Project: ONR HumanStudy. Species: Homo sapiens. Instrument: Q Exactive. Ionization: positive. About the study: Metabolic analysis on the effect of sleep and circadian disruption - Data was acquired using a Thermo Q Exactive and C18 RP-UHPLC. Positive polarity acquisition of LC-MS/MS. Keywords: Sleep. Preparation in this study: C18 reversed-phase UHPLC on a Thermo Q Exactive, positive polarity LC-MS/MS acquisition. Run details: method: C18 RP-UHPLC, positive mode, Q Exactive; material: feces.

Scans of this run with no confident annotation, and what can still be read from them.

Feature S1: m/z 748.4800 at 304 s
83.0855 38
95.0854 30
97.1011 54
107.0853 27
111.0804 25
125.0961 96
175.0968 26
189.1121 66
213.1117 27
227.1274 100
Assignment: Fragments with one fitting formula: 107.0853 C8H11+, 97.1011 C7H13+, 95.0854 C7H11+, 83.0855 C6H11+. No formula scored well. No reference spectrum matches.

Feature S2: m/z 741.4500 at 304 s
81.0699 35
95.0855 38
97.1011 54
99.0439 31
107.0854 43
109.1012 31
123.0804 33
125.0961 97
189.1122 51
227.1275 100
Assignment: Fragments with one fitting formula: 109.1012 C8H13+, 107.0854 C8H11+, 97.1011 C7H13+, 95.0855 C7H11+, 81.0699 C6H9+. No formula scored well. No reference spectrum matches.

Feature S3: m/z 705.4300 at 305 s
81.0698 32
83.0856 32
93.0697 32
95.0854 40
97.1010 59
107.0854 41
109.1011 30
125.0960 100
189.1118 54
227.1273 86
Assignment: Fragments with one fitting formula: 109.1011 C8H13+, 107.0854 C8H11+, 97.1010 C7H13+, 95.0854 C7H11+, 93.0697 C7H9+, 83.0856 C6H11+, 81.0698 C6H9+. Tentative formulas, best first: C32H65O16+ 0.09. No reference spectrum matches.

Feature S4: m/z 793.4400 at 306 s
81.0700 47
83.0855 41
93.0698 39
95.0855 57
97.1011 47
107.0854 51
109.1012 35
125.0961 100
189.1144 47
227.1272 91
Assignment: Fragments with one fitting formula: 109.1012 C8H13+, 107.0854 C8H11+, 97.1011 C7H13+, 95.0855 C7H11+, 93.0698 C7H9+, 83.0855 C6H11+, 81.0700 C6H9+. No formula scored well. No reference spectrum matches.

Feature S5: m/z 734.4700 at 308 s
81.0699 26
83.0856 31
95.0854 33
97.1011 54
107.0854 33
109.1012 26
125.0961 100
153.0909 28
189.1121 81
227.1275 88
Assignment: Ion formula probably C37H68NO13+. A better scan would help confirm this. Confidence 0.78.
Peaks:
  227.1275 C12H19O4+
  189.1121 C9H17O4+
  109.1012 C8H13+
  107.0854 C8H11+
  97.1011 C7H13+
  95.0854 C7H11+
  83.0856 C6H11+
  81.0699 C6H9+

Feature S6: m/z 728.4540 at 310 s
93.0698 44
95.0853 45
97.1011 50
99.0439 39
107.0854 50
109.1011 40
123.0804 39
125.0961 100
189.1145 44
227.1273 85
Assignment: Fragments with one fitting formula: 109.1011 C8H13+, 107.0854 C8H11+, 97.1011 C7H13+, 95.0853 C7H11+, 93.0698 C7H9+. Tentative formulas, best first: C38H66NO12+ 0.10. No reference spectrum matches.

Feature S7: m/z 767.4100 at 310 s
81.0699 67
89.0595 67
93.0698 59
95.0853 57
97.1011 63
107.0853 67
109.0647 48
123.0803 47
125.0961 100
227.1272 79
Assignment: Ion formula probably C42H59N2O11+. Confidence 0.58.
Peaks:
  227.1272 C12H19O4+
  109.0647 C7H9O+
  107.0853 C8H11+
  97.1011 C7H13+
  95.0853 C7H11+
  93.0698 C7H9+
  81.0699 C6H9+
Chance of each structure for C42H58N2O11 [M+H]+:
  CCN(CC)Cc1cc2c3c4c(C)c(O)c2c(O)c1NC(=O)C(C)=CC=CC(C)C(O)C(C)C(O)C(C)C(OC(C)=O)C(C)C(OC)C=COC(C)(O4)C3=O: 43%
  none of these: 57%

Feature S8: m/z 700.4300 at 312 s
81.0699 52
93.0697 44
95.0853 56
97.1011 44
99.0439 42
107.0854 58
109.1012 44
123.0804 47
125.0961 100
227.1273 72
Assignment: Fragments with one fitting formula: 109.1012 C8H13+, 107.0854 C8H11+, 97.1011 C7H13+, 95.0853 C7H11+, 93.0697 C7H9+, 81.0699 C6H9+. No formula scored well. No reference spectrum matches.

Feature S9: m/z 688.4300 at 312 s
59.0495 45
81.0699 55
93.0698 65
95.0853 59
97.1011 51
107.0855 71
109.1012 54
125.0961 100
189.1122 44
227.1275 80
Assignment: Fragments with one fitting formula: 109.1012 C8H13+, 107.0855 C8H11+, 97.1011 C7H13+, 95.0853 C7H11+, 93.0698 C7H9+, 81.0699 C6H9+, 59.0495 C3H7O+. No formula scored well. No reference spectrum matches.

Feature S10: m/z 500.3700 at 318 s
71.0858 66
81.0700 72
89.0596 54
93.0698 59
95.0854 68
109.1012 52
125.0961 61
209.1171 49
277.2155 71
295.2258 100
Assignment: Fragments with one fitting formula: 109.1012 C8H13+, 95.0854 C7H11+, 93.0698 C7H9+, 89.0596 C4H9O2+, 81.0700 C6H9+, 71.0858 C5H11+. Tentative formulas, best first: C26H50N3O6+ 0.10. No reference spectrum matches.

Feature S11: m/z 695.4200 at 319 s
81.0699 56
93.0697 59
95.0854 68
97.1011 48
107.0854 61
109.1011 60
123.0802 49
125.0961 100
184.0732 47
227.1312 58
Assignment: Fragments with one fitting formula: 109.1011 C8H13+, 107.0854 C8H11+, 97.1011 C7H13+, 95.0854 C7H11+, 93.0697 C7H9+, 81.0699 C6H9+. No formula scored well. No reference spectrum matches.

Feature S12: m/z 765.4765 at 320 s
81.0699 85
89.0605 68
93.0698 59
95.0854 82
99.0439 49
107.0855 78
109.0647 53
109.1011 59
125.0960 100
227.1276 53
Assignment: Ion formula probably C42H69O12+. Confidence 0.83.
Peaks:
  227.1276 C12H19O4+
  109.1011 C8H13+
  109.0647 C7H9O+
  107.0855 C8H11+
  99.0439 C5H7O2+
  95.0854 C7H11+
  93.0698 C7H9+
  81.0699 C6H9+
Chance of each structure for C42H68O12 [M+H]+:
  Dinactin, CCC1CC2CCC(O2)C(C)C(=O)OC(C)CC2CCC(O2)C(C)C(=O)OC(CC)CC2CCC(O2)C(C)C(=O)OC(C)CC2CCC(O2)C(C)C(=O)O1: 19%
  none of these: 81%

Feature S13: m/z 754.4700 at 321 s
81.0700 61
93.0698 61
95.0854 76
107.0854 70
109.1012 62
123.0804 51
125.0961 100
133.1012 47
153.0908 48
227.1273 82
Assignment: Ion formula probably C40H68NO12+. Confidence 0.62.
Peaks:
  227.1273 C12H19O4+
  109.1012 C8H13+
  107.0854 C8H11+
  95.0854 C7H11+
  93.0698 C7H9+
  81.0700 C6H9+

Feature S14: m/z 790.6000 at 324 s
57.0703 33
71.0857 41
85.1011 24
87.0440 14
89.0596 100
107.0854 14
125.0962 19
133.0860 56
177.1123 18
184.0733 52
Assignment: Fragments with one fitting formula: 107.0854 C8H11+, 89.0596 C4H9O2+, 87.0440 C4H7O2+, 85.1011 C6H13+, 71.0857 C5H11+, 57.0703 C4H9+. No formula scored well. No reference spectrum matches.

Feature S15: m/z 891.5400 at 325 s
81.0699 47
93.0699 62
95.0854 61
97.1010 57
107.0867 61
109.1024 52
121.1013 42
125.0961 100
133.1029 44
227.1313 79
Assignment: Fragments with one fitting formula: 107.0867 C8H11+, 97.1010 C7H13+, 95.0854 C7H11+, 93.0699 C7H9+, 81.0699 C6H9+. No formula scored well. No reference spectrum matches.

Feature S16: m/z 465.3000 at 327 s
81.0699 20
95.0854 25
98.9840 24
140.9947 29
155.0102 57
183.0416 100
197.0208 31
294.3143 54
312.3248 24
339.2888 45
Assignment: C23H46O7P+; most likely C23H45O7P as [M+H]+. No structure assigned. Confidence 0.75.
Peaks:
  339.2888 C21H39O3+ (loss of C2H7O4P)
  197.0208 C5H10O6P+
  183.0416 C5H12O5P+
  155.0102 C3H8O5P+
  140.9947 C2H6O5P+
  98.9840 H4O4P+
  95.0854 C7H11+
  81.0699 C6H9+
Chance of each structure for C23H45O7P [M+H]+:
  CCCCCCCCC=CCCCCCCCC(=O)OCC(O)COP(=O)(O)OCC: 47%
  CCCCCCCCC=CCCCCCCCC(=O)OCC(O)COP(=O)(OC)OC: 4%
  none of these: 49%

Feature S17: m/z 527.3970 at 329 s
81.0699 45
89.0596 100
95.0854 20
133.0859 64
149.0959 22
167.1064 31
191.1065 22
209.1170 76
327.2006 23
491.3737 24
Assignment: Ion formula probably C30H55O7+. Another ion of the same compound would help confirm this. Confidence 0.75.
Peaks:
  491.3737 C30H51O5+ (loss of 2 H2O)
  209.1170 C12H17O3+
  191.1065 C12H15O2+
  167.1064 C10H15O2+
  95.0854 C7H11+
  81.0699 C6H9+

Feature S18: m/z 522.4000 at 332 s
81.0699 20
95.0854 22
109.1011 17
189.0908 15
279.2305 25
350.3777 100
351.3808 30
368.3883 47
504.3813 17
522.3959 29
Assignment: Fragments with one fitting formula: 109.1011 C8H13+, 95.0854 C7H11+, 81.0699 C6H9+. No formula scored well. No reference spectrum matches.

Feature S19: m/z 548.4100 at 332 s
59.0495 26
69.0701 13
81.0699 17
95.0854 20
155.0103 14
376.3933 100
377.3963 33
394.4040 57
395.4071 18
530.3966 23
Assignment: Ion formula probably C27H59NNaO8+. Another ion of the same compound would help confirm this. Confidence 0.79.
Peaks:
  394.4040 C26H52NO+ (loss of CH7NaO7)
  95.0854 C7H11+
  81.0699 C6H9+
  69.0701 C5H9+
  59.0495 C3H7O+

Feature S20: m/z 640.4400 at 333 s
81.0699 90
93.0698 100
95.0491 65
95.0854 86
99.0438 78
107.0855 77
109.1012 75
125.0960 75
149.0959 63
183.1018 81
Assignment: Ion formula probably C33H63NNaO9+. Another ion of the same compound would help confirm this. Confidence 0.72.
Peaks:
  183.1018 C10H15O3+
  109.1012 C8H13+
  107.0855 C8H11+
  99.0438 C5H7O2+
  95.0854 C7H11+
  95.0491 C6H7O+
  93.0698 C7H9+
  81.0699 C6H9+

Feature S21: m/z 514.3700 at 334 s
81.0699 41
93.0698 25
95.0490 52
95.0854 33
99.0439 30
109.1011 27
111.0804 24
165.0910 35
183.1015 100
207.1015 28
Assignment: Fragments with one fitting formula: 109.1011 C8H13+, 95.0854 C7H11+, 93.0698 C7H9+, 81.0699 C6H9+. Tentative formulas, best first: C28H52NO7+ 0.18. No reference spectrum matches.

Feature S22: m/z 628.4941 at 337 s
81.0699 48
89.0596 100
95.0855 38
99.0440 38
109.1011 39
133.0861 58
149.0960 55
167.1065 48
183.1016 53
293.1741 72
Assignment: C32H70NO10+; most likely C32H66O10 as [M+NH4]+. No structure assigned. Likely class: Organooxygen compounds. A better scan would help confirm this. Confidence 0.86.
Peaks:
  293.1741 C17H25O4+
  183.1016 C10H15O3+
  167.1065 C10H15O2+
  109.1011 C8H13+
  99.0440 C5H7O2+
  95.0855 C7H11+
  89.0596 C4H9O2+
  81.0699 C6H9+
Chance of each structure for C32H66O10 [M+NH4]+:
  CCCCCCCCCCCCCCOCCOCCOCCOCCOCCOCCOCCOCCOCCO: 40%
  none of these: 60%

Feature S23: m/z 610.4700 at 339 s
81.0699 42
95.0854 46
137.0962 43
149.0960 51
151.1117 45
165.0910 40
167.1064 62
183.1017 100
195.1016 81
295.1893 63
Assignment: Ion formula probably C35H64NO7+. Confidence 0.54.
Peaks:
  295.1893 C17H27O4+
  195.1016 C11H15O3+
  183.1017 C10H15O3+
  167.1064 C10H15O2+
  165.0910 C10H13O2+
  151.1117 C10H15O+
  137.0962 C9H13O+
  95.0854 C7H11+
  81.0699 C6H9+
Chance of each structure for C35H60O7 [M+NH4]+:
  CCCCCCCCCCCCC(O)C1CCC(C(O)CCCCC(=O)CC2CCCC(CC3=CC(C)OC3=O)O2)O1: 20%
  CCCCCCCCC(O)C1CCC(C2CCC(C(O)CCCCC(=O)CCCCCCCC3=CC(C)OC3=O)O2)O1: 5%
  none of these: 75%

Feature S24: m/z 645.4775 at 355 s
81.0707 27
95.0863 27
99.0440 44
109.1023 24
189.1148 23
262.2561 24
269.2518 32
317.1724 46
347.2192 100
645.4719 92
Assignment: Fragments with one fitting formula: 109.1023 C8H13+, 95.0863 C7H11+, 81.0707 C6H9+. No formula scored well. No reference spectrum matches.

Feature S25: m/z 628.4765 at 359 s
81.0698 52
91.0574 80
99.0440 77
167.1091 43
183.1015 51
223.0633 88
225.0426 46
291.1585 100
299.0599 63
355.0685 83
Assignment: Ion formula probably C35H66NO8+. A better scan would help confirm this.

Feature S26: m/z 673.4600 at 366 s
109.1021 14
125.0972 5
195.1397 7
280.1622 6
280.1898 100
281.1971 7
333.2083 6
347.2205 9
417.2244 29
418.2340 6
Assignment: Ion formula probably C38H66NaO8+. Another ion of the same compound would help confirm this. Confidence 0.59.
Peaks:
  417.2244 C22H34NaO6+
  333.2083 C20H29O4+
  281.1971 C13H29O6+
  109.1021 C8H13+

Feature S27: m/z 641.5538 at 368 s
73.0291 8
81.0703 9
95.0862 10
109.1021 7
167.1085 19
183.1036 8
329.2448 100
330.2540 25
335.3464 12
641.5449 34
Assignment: Fragments with one fitting formula: 109.1021 C8H13+, 95.0862 C7H11+, 81.0703 C6H9+, 73.0291 C3H5O2+. No formula scored well. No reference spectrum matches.

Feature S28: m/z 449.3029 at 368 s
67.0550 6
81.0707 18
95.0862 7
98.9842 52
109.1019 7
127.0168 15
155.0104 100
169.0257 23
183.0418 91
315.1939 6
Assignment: Fragments with one fitting formula: 109.1019 C8H13+, 95.0862 C7H11+, 81.0707 C6H9+, 67.0550 C5H7+. Tentative formulas, best first: C23H46O6P+ 0.47. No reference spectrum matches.

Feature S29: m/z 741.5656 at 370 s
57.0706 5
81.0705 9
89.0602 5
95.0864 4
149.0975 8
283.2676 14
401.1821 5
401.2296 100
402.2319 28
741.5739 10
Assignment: Fragments with one fitting formula: 89.0602 C4H9O2+, 81.0705 C6H9+. No formula scored well. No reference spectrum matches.

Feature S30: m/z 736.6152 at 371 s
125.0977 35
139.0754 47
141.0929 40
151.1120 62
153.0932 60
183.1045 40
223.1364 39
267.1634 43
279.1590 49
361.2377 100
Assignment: No formula scored well. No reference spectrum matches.

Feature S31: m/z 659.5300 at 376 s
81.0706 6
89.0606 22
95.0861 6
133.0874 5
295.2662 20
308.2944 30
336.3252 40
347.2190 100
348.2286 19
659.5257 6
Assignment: Fragments with one fitting formula: 95.0861 C7H11+, 89.0606 C4H9O2+, 81.0706 C6H9+. No formula scored well. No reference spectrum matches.

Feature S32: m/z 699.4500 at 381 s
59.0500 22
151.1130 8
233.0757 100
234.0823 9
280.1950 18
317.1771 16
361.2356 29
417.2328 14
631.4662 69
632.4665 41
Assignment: Fragments with one fitting formula: 59.0500 C3H7O+. No formula scored well. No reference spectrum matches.

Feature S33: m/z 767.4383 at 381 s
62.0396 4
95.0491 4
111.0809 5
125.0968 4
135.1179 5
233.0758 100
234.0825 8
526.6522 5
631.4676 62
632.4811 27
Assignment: Fragments with one fitting formula: 135.1179 C10H15+, 111.0809 C7H11O+. No formula scored well. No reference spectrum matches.

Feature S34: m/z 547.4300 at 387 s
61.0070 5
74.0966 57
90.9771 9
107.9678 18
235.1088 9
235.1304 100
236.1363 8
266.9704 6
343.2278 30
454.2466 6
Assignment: Fragments with one fitting formula: 74.0966 C4H12N+. Tentative formulas, best first: C29H59N2O7+ 0.10. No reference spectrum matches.
